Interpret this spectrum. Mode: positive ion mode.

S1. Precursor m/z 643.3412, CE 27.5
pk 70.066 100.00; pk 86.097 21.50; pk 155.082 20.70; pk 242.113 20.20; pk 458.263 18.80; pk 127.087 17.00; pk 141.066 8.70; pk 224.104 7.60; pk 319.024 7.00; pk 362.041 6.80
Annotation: Low-mass fragments fit 155.082 C7H11N2O2+, 141.066 C6H9N2O2+, 127.087 C6H11N2O+, 86.097 C5H12N+, 70.066 C4H8N+. Tentative formulas, best first: C29H52N2NaO12+ (score 0.30, explains 75%). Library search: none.

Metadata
Study organism: Marchantia polymorpha
Instrument: Q Exactive
Title: Reference metabolome of Marchantia polymorpha, several tissues, redundant spectra removed
